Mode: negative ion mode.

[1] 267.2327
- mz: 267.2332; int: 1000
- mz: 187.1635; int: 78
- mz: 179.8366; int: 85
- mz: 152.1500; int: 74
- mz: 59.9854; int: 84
Ion formula probably C17H31O2-. This scan alone may not settle the call. It comes off at 1073 s. Energy setting: 30.

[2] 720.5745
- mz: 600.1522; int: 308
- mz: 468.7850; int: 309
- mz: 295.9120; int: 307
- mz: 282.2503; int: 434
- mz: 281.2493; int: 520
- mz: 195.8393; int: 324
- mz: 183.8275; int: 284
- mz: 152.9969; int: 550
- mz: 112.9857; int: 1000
Composition C41H77F3NO5-; not identified further. This ion alone may not settle the call. The spectrum may be mixed. It comes off at 1072 s. Energy setting: 30.

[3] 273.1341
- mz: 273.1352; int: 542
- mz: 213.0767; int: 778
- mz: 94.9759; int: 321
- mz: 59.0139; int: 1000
Ion formula probably C13H21O6-. (p = 0.81). It comes off at 1072 s. Energy setting: 30.
Peaks:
  273.1352 C13H21O6- precursor
  213.0767 C10H13O5- (loss of C3H8O)
  59.0139 C2H3O2-

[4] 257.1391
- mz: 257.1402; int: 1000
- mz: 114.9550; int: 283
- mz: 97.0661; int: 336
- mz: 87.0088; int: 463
Ion formula probably C13H21O5-. (p = 0.87) The spectrum may be mixed. It comes off at 1073 s. Energy setting: 30.
Peaks:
  257.1402 C13H21O5- precursor
  97.0661 C6H9O-
  87.0088 C3H3O3-

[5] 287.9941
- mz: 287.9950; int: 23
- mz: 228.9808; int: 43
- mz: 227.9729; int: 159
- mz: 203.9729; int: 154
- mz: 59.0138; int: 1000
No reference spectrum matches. Candidate ion formulas, none certain: C8H8N3O5P2- 0.53. Top candidate: [M-H]- of C8H9N3O5P2. If C8H8N3O5P2-: peaks explained: 227.9729 C6H4N3O3P2-, 203.9729 C4H4N3O3P2-, 59.0138 C2H3O2-. Precursor loses C2H4O2 to 227.9729. It comes off at 1073 s. Energy setting: 30.

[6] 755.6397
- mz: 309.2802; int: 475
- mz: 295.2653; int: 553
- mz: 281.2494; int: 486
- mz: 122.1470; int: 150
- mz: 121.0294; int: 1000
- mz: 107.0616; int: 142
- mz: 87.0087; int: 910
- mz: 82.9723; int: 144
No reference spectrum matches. No formula scored well. It comes off at 1072 s. Energy setting: 30.

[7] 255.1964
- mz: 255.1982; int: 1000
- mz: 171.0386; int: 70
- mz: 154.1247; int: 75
Ion formula probably C15H27O3-. This scan alone may not settle the call. The spectrum may be mixed. It comes off at 1073 s. Energy setting: 30.

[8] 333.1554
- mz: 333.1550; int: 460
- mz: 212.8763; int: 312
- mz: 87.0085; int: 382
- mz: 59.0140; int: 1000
Ion formula probably C15H25O8-. (p = 0.72). It comes off at 1073 s. Energy setting: 30.
Peaks:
  333.1550 C15H25O8- precursor
  87.0085 C3H3O3-
  59.0140 C2H3O2-

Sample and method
Species: Caenorhabditis elegans
Mass spectrometer: Thermo Orbitrap ID-X Tribrid
Preparation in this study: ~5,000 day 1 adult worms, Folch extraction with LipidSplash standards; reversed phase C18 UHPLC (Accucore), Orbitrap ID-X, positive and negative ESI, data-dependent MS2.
Time: day 1 adult
Method: negative mode lipidomics, C18
Material: whole worms (day 1 adults)
Genotype: wild type
Medium: NGM plates with OP50, 51 mM NaCl
Data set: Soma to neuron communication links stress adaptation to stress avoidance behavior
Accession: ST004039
